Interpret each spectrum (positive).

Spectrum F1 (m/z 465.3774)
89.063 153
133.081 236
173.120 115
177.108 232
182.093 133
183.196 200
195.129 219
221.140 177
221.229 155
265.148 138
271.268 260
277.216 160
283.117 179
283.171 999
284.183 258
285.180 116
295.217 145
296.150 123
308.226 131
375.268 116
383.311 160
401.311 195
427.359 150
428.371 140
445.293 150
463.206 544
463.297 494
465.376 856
Ion formula probably C25H53O7+. This scan alone may not settle the call. Some main peaks are unassigned, so the spectrum may be mixed. Retention 414 s.

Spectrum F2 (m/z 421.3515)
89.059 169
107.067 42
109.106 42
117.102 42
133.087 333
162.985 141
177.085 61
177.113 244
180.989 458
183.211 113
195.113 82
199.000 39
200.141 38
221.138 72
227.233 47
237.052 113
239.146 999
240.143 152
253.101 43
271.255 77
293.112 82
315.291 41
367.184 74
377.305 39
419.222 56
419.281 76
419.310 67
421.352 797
Ion C23H49O6+, likely [M+H]+ of C23H48O6; structure open. This scan alone may not settle the call. (p = 0.77). Retention 413 s.
Annotated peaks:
- 421.352 = C23H49O6+ precursor
- 315.291 = C19H39O3+
- 239.146 = C10H23O6+
- 183.211 = C13H27+
Ranked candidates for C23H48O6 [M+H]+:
- 2-[2-[2-[2-(2-tridecoxyethoxy)ethoxy]ethoxy]ethoxy]ethanol, CCCCCCCCCCCCCOCCOCCOCCOCCOCCO 26%
- CCCCCCCCOCCOCCOCCOCCOCCOCCCCC 7%
- CCCCCCCOCCOCCOCCOCCOCCOCCCCCC 6%
- CCCCCCCC(CCCCC)OCCOCCOCCOCCOCCO 3%
- CCCCCCCCC(CCCC)OCCOCCOCCOCCOCCO 3%
- other 55%

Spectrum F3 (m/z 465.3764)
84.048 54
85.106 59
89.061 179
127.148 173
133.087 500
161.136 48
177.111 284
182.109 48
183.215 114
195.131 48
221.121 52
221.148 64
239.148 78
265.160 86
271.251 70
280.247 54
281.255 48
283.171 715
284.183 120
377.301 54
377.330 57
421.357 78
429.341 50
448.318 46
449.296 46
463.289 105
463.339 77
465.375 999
Ion formula probably C25H53O7+. (p = 0.57). Retention 399 s.
Annotated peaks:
- 465.375 = C25H53O7+ precursor
- 421.357 = C23H49O6+ (C2H4O lost)
- 377.330 = C21H45O5+ (C4H8O2 lost)
- 239.148 = C10H23O6+
- 127.148 = C9H19+
Ranked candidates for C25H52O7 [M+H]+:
- CCCCCCCCCCCCCOCCOCCOCCOCCOCCOCCO 29%
- CCCCCCCCC(CCCC)OCCOCCOCCOCCOCCOCCO 5%
- CCCCCCCC(CCCCC)OCCOCCOCCOCCOCCOCCO 5%
- CC(C)CCCCCCCCCCOCCOCCOCCOCCOCCOCCO 4%
- CCCCCCCOCCOCCOCCOCCOCCOCCOCCCCCC 3%
- other 54%

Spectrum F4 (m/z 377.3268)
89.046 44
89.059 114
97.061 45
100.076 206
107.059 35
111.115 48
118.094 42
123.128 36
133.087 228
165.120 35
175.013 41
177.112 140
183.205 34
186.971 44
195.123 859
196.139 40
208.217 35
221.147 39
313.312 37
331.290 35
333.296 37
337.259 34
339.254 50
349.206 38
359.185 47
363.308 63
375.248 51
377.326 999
Ion C21H45O5+, likely [M+H]+ of C21H44O5; structure open. This scan alone may not settle the call. (p = 0.86). Retention 400 s.
Annotated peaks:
- 377.326 = C21H45O5+ precursor
- 363.308 = C20H43O5+ (CH2 lost)
- 313.312 = C20H41O2+ (CH2O2 + H2O lost)
- 195.123 = C8H19O5+
Ranked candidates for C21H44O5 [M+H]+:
- 2-[2-[2-(2-tridecoxyethoxy)ethoxy]ethoxy]ethanol, CCCCCCCCCCCCCOCCOCCOCCOCCO 31%
- 2-[2-[2-(2-tridecan-5-yloxyethoxy)ethoxy]ethoxy]ethanol, CCCCCCCCC(CCCC)OCCOCCOCCOCCO 5%
- 2-[2-[2-(2-tridecan-7-yloxyethoxy)ethoxy]ethoxy]ethanol, CCCCCCC(CCCCCC)OCCOCCOCCOCCO 5%
- 2-[2-[2-(2-tridecan-6-yloxyethoxy)ethoxy]ethoxy]ethanol, CCCCCCCC(CCCCC)OCCOCCOCCOCCO 4%
- 1-[2-[2-[2-(2-hexoxyethoxy)ethoxy]ethoxy]ethoxy]heptane, CCCCCCCOCCOCCOCCOCCOCCCCCC 3%
- other 52%

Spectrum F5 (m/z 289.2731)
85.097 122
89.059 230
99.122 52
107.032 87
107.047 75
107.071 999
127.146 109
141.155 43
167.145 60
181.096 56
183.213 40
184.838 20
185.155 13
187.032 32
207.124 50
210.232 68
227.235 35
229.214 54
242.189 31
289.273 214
Ion C17H37O3+, likely [M+H]+ of C17H36O3; structure open. This scan alone may not settle the call. (p = 0.89). Retention 417 s.
Annotated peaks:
- 289.273 = C17H37O3+ precursor
- 229.214 = C14H29O2+ (C3H8O lost)
- 107.071 = C4H11O3+
Ranked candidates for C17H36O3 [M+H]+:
- 2-(2-tridecoxyethoxy)ethanol, CCCCCCCCCCCCCOCCOCCO 10%
- other 90%

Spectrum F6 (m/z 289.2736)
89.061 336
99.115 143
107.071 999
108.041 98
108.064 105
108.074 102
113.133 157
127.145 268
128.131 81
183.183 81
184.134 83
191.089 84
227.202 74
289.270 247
Ion C17H37O3+, likely [M+H]+ of C17H36O3; structure open. This scan alone may not settle the call. (p = 0.89). Retention 410 s.
Annotated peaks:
- 227.202 = C14H27O2+ (C3H10O lost)
- 113.133 = C8H17+
- 107.071 = C4H11O3+
- 99.115 = C7H15+
Ranked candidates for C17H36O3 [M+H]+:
- 2-(2-tridecoxyethoxy)ethanol, CCCCCCCCCCCCCOCCOCCO 10%
- other 90%

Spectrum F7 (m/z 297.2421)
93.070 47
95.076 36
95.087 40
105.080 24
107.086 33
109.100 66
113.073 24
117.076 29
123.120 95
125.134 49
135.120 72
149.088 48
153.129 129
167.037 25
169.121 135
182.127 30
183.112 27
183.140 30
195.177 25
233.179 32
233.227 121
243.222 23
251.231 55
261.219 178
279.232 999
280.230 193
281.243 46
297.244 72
Ion C18H33O3+, likely [M+H]+ of C18H32O3; structure open. (p = 0.77). Retention 394 s.
Annotated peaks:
- 297.244 = C18H33O3+ precursor
- 279.232 = C18H31O2+ (H2O lost)
- 261.219 = C18H29O+ (2 H2O lost)
- 233.227 = C17H29+ (CH2O2 + H2O lost)
- 169.121 = C10H17O2+
- 153.129 = C10H17O+
- 125.134 = C9H17+
- 109.100 = C8H13+
- 93.070 = C7H9+

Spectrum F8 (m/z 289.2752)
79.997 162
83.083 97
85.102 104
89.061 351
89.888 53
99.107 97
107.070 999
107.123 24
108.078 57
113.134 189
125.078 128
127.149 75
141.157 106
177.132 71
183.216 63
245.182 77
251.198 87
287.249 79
Ion C17H37O3+, likely [M+H]+ of C17H36O3; structure open. This scan alone may not settle the call. (p = 0.89). Retention 416 s.
Annotated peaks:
- 127.149 = C9H19+
- 113.134 = C8H17+
- 107.070 = C4H11O3+
- 85.102 = C6H13+
Ranked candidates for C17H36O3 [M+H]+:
- 2-(2-tridecoxyethoxy)ethanol, CCCCCCCCCCCCCOCCOCCO 10%
- other 90%

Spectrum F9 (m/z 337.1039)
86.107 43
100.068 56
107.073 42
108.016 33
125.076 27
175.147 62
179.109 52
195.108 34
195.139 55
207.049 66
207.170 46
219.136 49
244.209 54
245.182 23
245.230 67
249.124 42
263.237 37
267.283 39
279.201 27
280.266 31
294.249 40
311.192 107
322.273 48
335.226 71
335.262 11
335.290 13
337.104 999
Composition C18H18NaO5+; not identified further. This ion alone may not settle the call. Retention 403 s.

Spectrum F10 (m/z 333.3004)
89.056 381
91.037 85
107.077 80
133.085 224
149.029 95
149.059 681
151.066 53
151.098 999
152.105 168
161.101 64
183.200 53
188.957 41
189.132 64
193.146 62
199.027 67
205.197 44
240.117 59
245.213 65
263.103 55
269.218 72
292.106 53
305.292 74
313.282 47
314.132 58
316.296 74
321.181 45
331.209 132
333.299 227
Ion formula probably C19H41O4+. This scan alone may not settle the call. Retention 417 s.

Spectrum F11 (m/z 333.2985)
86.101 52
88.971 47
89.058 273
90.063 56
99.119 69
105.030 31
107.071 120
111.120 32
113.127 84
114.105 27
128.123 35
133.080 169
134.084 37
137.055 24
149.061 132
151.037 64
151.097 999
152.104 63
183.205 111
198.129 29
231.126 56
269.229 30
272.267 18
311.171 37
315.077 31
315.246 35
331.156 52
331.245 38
Ion C19H41O4+, likely [M+H]+ of C19H40O4; structure open. (p = 0.81). Retention 408 s.
Annotated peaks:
- 151.097 = C6H15O4+
- 107.071 = C4H11O3+
Ranked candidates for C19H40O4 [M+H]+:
- 2-[2-(2-tridecoxyethoxy)ethoxy]ethanol, CCCCCCCCCCCCCOCCOCCOCCO 45%
- 2-[2-(2-tridecan-5-yloxyethoxy)ethoxy]ethanol, CCCCCCCCC(CCCC)OCCOCCOCCO 5%
- 2-[2-[2-(11-methyldodecoxy)ethoxy]ethoxy]ethanol, CC(C)CCCCCCCCCCOCCOCCOCCO 4%
- 2-[2-(2-tridecan-6-yloxyethoxy)ethoxy]ethanol, CCCCCCCC(CCCCC)OCCOCCOCCO 4%
- other 42%

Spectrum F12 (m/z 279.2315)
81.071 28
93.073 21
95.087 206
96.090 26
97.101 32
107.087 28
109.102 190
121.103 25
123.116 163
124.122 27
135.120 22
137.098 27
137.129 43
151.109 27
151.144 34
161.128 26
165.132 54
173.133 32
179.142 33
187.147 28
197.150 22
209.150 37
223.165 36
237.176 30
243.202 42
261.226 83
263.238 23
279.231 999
Composition C18H31O2+; not identified further. This scan alone may not settle the call. (p = 0.97). Retention 416 s.
Annotated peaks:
- 279.231 = C18H31O2+ precursor
- 179.142 = C12H19O+
- 137.098 = C9H13O+
- 123.116 = C9H15+
- 121.103 = C9H13+
- 109.102 = C8H13+
- 107.087 = C8H11+
- 97.101 = C7H13+
- 95.087 = C7H11+
- 81.071 = C6H9+

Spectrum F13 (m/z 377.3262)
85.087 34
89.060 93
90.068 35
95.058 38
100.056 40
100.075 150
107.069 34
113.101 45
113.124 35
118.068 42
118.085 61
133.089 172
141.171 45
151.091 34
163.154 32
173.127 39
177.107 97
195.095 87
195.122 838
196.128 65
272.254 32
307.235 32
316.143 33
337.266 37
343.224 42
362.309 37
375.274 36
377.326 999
Ion C21H45O5+, likely [M+H]+ of C21H44O5; structure open. This scan alone may not settle the call. (p = 0.88). Retention 401 s.
Annotated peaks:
- 377.326 = C21H45O5+ precursor
- 195.122 = C8H19O5+
- 107.069 = C4H11O3+
Ranked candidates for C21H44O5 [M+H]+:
- 2-[2-[2-(2-tridecoxyethoxy)ethoxy]ethoxy]ethanol, CCCCCCCCCCCCCOCCOCCOCCOCCO 31%
- 1-[2-[2-[2-(2-pentoxyethoxy)ethoxy]ethoxy]ethoxy]octane, CCCCCCCCOCCOCCOCCOCCOCCCCC 6%
- 1-[2-[2-[2-(2-hexoxyethoxy)ethoxy]ethoxy]ethoxy]heptane, CCCCCCCOCCOCCOCCOCCOCCCCCC 4%
- 2-[2-[2-(2-tridecan-6-yloxyethoxy)ethoxy]ethoxy]ethanol, CCCCCCCC(CCCCC)OCCOCCOCCOCCO 3%
- 2-[2-[2-(2-tridecan-7-yloxyethoxy)ethoxy]ethoxy]ethanol, CCCCCCC(CCCCCC)OCCOCCOCCOCCO 3%
- other 53%

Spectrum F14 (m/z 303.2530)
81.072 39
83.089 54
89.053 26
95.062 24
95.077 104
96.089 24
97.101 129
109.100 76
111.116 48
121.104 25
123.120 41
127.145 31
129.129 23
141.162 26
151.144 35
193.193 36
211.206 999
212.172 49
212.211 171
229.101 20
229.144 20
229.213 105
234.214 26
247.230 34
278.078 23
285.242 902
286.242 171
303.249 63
Tentatively the lipid MG 14:0 (C17H34O4, [M+H]+). (p = 0.53). Retention 390 s.
Annotated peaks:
- 285.242 = C17H33O3+ (H2O lost)
- 211.206 = C14H27O+ (C3H8O3 lost)
- 111.116 = C8H15+
- 109.100 = C8H13+
- 97.101 = C7H13+

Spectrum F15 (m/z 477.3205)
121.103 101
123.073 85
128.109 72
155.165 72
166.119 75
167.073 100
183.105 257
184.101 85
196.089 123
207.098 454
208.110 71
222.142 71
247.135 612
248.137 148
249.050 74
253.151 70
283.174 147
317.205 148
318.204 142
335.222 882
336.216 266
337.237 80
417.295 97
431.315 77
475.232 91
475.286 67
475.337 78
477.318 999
Low-mass fragments fit 128.109 C7H14NO+, 121.103 C9H13+. Formula: undetermined. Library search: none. Retention 415 s.

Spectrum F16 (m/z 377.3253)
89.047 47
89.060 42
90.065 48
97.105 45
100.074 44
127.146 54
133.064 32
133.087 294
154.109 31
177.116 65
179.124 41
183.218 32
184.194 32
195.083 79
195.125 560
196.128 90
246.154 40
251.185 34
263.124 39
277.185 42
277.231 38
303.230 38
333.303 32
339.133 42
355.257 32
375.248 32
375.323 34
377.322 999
Ion C21H45O5+, likely [M+H]+ of C21H44O5; structure open. Retention 403 s.

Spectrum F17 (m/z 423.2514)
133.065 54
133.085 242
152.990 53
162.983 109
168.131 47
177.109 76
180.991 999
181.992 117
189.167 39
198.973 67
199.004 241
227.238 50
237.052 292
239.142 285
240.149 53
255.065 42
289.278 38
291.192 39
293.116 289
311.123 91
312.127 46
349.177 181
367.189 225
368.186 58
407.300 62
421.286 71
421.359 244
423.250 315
[M+H]+ of C20H39O7P, probably dibutyl 2-dibutoxyphosphorylbutanedioate, CCCCOC(=O)CC(C(=O)OCCCC)P(=O)(OCCCC)OCCCC. (p = 0.73). Retention 410 s.
Annotated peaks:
- 423.250 = C20H40O7P+ precursor
- 367.189 = C16H32O7P+ (C4H8 lost)
- 349.177 = C16H30O6P+ (C4H10O lost)
- 311.123 = C12H24O7P+
- 293.116 = C12H22O6P+
- 255.065 = C8H16O7P+
- 239.142 = C10H24O4P+
- 237.052 = C8H14O6P+
- 227.238 = C15H31O+
- 180.991 = C4H6O6P+
- 133.085 = C6H13O3+
- 133.065 = C9H9O+
Ranked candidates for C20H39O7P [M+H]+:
- dibutyl 2-dibutoxyphosphorylbutanedioate, CCCCOC(=O)CC(C(=O)OCCCC)P(=O)(OCCCC)OCCCC 73%
- other 27%

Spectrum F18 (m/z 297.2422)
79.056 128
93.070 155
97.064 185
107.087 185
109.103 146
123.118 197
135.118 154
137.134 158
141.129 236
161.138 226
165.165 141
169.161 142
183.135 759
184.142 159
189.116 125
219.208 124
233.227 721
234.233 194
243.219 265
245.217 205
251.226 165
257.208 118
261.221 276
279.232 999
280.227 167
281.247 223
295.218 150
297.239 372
Composition C18H33O3+; not identified further. Retention 398 s.

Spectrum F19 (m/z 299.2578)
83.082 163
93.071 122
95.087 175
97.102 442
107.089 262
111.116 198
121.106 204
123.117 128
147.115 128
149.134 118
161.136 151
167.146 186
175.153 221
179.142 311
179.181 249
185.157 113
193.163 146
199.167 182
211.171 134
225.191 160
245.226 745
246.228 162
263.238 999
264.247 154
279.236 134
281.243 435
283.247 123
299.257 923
Ion formula probably C18H35O3+. (p = 0.86). Retention 404 s.
Annotated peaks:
- 299.257 = C18H35O3+ precursor
- 263.238 = C18H31O+ (2 H2O lost)
- 245.226 = C18H29+ (3 H2O lost)
- 211.171 = C13H23O2+ (C5H12O lost)
- 199.167 = C12H23O2+
- 179.181 = C13H23+
- 149.134 = C11H17+
- 123.117 = C9H15+
- 111.116 = C8H15+
- 97.102 = C7H13+
- 95.087 = C7H11+
- 93.071 = C7H9+

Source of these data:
Organism: Homo sapiens
MS platform: maXis
Study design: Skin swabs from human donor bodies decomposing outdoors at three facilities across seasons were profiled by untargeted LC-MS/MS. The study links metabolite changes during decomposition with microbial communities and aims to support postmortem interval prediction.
Clinical group: deceased
Extract: 80% methanol
Method: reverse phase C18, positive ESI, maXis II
Material: skin swab
Treatment: decomposition of donor body outdoors
Title: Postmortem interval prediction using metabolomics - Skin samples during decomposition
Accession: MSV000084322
